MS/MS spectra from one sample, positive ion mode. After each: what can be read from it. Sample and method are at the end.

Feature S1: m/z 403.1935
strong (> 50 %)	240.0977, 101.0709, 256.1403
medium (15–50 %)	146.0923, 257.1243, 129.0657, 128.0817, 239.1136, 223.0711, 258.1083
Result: [M+H]+ of C15H26N6O7; a weak lead is Gln-Gln-Gln, NC(=O)CCC(N)C(=O)NC(CCC(N)=O)C(=O)NC(CCC(N)=O)C(=O)O or something close to it. Eluted at 0.6 min.
Fragment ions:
  m/z 258.1083 C10H16N3O5+ (loss of C5H11N3O2)
  m/z 257.1243 C10H17N4O4+ (loss of C5H10N2O3)
  m/z 240.0977 C10H14N3O4+ (loss of C5H13N3O3)
  m/z 223.0711 C10H11N2O4+ (loss of C5H16N4O3)
  m/z 146.0923 C5H12N3O2+
  m/z 129.0657 C5H9N2O2+
  m/z 128.0817 C5H10N3O+
  m/z 101.0709 C4H9N2O+

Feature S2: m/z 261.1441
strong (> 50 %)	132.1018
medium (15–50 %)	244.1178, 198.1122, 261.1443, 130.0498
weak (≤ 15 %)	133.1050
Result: [M+H]+ of C11H20N2O5; a weak lead is gamma-Glutamylleucine, CC(C)CC(NC(=O)CCC(N)C(=O)O)C(=O)O or something close to it. Class: Carboxylic acids and derivatives. Eluted at 1.1 min.
Fragment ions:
  m/z 261.1443 precursor
  m/z 244.1178 C11H18NO5+ (loss of NH3)
  m/z 198.1122 C10H16NO3+ (loss of CH5NO2)
  m/z 132.1018 C6H14NO2+ (loss of C5H7NO3)
  m/z 130.0498 C5H8NO3+ (loss of C6H13NO2)
Possible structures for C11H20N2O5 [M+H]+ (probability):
  67% gamma-Glutamylleucine, CC(C)CC(NC(=O)CCC(N)C(=O)O)C(=O)O
  9% gamma-Glu-Ile, CCC(C)C(NC(=O)CCC(N)C(=O)O)C(=O)O
  24% other

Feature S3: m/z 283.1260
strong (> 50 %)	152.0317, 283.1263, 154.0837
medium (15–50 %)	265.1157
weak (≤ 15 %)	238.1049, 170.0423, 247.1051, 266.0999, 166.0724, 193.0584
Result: [M+Na]+ of C11H20N2O5; a weak lead is gamma-Glutamylleucine, CC(C)CC(NC(=O)CCC(N)C(=O)O)C(=O)O or something close to it. Class: Carboxylic acids and derivatives. Eluted at 1.1 min.
Fragment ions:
  m/z 283.1263 precursor
  m/z 266.0999 C11H17NNaO5+ (loss of NH3)
  m/z 265.1157 C11H18N2NaO4+ (loss of H2O)
  m/z 238.1049 C10H17NNaO4+ (loss of CH3NO)
  m/z 170.0423 C5H9NNaO4+ (loss of C6H11NO)
  m/z 154.0837 C6H13NNaO2+ (loss of C5H7NO3)
  m/z 152.0317 C5H7NNaO3+ (loss of C6H13NO2)
Possible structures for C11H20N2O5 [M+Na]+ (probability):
  15% gamma-Glutamylleucine, CC(C)CC(NC(=O)CCC(N)C(=O)O)C(=O)O
  5% gamma-Glu-Ile, CCC(C)C(NC(=O)CCC(N)C(=O)O)C(=O)O
  80% other

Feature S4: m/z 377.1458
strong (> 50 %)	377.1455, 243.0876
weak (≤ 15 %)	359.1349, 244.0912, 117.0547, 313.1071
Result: [M+H]+ of C17H20N4O6, probably Riboflavin, Cc1cc2nc3c(=O)[nH]c(=O)nc-3n(CC(O)C(O)C(O)CO)c2cc1C. Class: Pteridines and derivatives. Eluted at 2.2 min.
Fragment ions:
  m/z 377.1455 precursor
  m/z 359.1349 C17H19N4O5+ (loss of H2O)
Possible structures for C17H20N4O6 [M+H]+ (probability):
  90% Riboflavin, Cc1cc2nc3c(=O)[nH]c(=O)nc-3n(CC(O)C(O)C(O)CO)c2cc1C
  10% other

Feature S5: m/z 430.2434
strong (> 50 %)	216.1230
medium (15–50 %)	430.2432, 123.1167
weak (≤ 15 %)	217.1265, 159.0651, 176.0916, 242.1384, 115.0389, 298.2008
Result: [M+H]+ of C21H35NO8, probably COC(=O)CCC(=O)OCCN1C(C)(C)CC(OC(=O)CCC(=O)OC)CC1(C)C. Class: Carboxylic acids and derivatives. Eluted at 3.0 min.
Fragment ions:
  m/z 430.2432 precursor
  m/z 216.1230 C10H18NO4+
  m/z 176.0916 C7H14NO4+
  m/z 159.0651 C7H11O4+
  m/z 123.1167 C9H15+
Possible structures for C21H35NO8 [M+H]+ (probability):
  77% COC(=O)CCC(=O)OCCN1C(C)(C)CC(OC(=O)CCC(=O)OC)CC1(C)C
  23% other

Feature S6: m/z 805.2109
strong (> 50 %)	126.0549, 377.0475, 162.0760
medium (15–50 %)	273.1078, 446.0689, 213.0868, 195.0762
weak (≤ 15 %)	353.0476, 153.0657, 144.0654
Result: Low-mass fragments fit 144.0654 C6H10NO3+. No formula scored well. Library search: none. Eluted at 4.2 min.

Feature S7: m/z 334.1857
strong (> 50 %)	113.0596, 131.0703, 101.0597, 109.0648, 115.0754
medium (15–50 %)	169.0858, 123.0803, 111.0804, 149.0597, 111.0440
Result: C15H28NO7+; most likely C15H24O7 as [M+NH4]+. No structure assigned. Eluted at 4.4 min.
Fragment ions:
  m/z 169.0858 C9H13O3+ (loss of C6H15NO4)
  m/z 149.0597 C9H9O2+ (loss of C6H19NO5)
  m/z 131.0703 C6H11O3+
  m/z 115.0754 C6H11O2+
  m/z 113.0596 C6H9O2+
  m/z 111.0804 C7H11O+
  m/z 111.0440 C6H7O2+
  m/z 109.0648 C7H9O+
  m/z 101.0597 C5H9O2+

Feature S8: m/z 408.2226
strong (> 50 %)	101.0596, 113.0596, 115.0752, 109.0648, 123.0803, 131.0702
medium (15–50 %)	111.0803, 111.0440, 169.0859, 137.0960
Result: C18H34NO9+; most likely C18H30O9 as [M+NH4]+. No structure assigned. Eluted at 4.8 min.
Fragment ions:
  m/z 169.0859 C9H13O3+
  m/z 137.0960 C9H13O+
  m/z 131.0702 C6H11O3+
  m/z 115.0752 C6H11O2+
  m/z 113.0596 C6H9O2+
  m/z 111.0803 C7H11O+
  m/z 111.0440 C6H7O2+
  m/z 109.0648 C7H9O+
  m/z 101.0596 C5H9O2+

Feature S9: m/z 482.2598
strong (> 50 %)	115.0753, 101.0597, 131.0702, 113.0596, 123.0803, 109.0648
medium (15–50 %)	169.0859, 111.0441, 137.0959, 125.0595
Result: Ranked ion formulas (unconfirmed): C21H40NO11+ 0.87. The first would be C21H36O11 as [M+NH4]+. Assuming C21H40NO11+: fragment formulas: 169.0859 C9H13O3+, 137.0959 C9H13O+, 131.0702 C6H11O3+, 125.0595 C7H9O2+, 115.0753 C6H11O2+, 113.0596 C6H9O2+, 111.0441 C6H7O2+, 109.0648 C7H9O+, 101.0597 C5H9O2+. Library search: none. Eluted at 4.9 min.

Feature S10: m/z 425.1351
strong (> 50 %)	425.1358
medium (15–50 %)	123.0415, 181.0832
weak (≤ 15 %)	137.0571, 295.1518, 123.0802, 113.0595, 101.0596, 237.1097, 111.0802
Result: Tentative composition C22H26KO6+. This ion alone may not settle the call. Eluted at 5.9 min.

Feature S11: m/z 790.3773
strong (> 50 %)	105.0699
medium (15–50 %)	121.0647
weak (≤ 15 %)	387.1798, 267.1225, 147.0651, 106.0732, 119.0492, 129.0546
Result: C44H56NO12+; most likely C22H26O6 as [2M+NH4]+. No structure assigned. This ion alone may not settle the call. Eluted at 5.9 min.
Fragment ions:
  m/z 387.1798 C22H27O6+
  m/z 267.1225 C14H19O5+
  m/z 147.0651 C6H11O4+
  m/z 121.0647 C8H9O+
  m/z 105.0699 C8H9+

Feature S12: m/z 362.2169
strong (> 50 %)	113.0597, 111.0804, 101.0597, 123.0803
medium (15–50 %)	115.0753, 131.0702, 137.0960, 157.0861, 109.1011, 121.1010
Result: C17H32NO7+; most likely C17H28O7 as [M+NH4]+. No structure assigned. Eluted at 6.2 min.
Fragment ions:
  m/z 157.0861 C8H13O3+
  m/z 137.0960 C9H13O+
  m/z 131.0702 C6H11O3+
  m/z 121.1010 C9H13+
  m/z 115.0753 C6H11O2+
  m/z 113.0597 C6H9O2+
  m/z 111.0804 C7H11O+
  m/z 109.1011 C8H13+
  m/z 101.0597 C5H9O2+

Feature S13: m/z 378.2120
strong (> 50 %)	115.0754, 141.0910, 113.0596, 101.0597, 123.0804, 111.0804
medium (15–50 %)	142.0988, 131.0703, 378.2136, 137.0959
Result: Tentative composition C17H32NO8+. Eluted at 6.4 min.
Fragment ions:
  m/z 378.2136 precursor
  m/z 141.0910 C8H13O2+
  m/z 137.0959 C9H13O+
  m/z 131.0703 C6H11O3+
  m/z 115.0754 C6H11O2+
  m/z 113.0596 C6H9O2+
  m/z 111.0804 C7H11O+
  m/z 101.0597 C5H9O2+

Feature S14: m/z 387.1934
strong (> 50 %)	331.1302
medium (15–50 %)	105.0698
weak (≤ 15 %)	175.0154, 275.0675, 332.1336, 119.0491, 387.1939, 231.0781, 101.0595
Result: Precursor loses C4H8 to 331.1302. Low-mass fragments fit 105.0698 C8H9+. Ranked ion formulas (unconfirmed): C19H32O6P+ 0.48. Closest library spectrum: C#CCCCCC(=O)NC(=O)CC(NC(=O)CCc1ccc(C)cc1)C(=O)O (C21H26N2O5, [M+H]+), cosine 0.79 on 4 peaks; too weak to name it. Eluted at 6.4 min.

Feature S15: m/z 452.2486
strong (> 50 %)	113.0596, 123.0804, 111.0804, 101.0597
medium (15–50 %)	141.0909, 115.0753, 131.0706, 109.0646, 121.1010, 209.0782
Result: Tentative composition C20H38NO10+. Eluted at 6.5 min.
Fragment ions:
  m/z 141.0909 C8H13O2+
  m/z 131.0706 C6H11O3+
  m/z 121.1010 C9H13+
  m/z 115.0753 C6H11O2+
  m/z 113.0596 C6H9O2+
  m/z 111.0804 C7H11O+
  m/z 109.0646 C7H9O+
  m/z 101.0597 C5H9O2+

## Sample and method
Organism: Streptomyces sp.
MS platform: Q Exactive
Extract: methanol
Medium: ISP-2 agar
Time: 14 days
Method: C18 reversed phase, positive mode DDA, Q Exactive
Material: culture extract
Project: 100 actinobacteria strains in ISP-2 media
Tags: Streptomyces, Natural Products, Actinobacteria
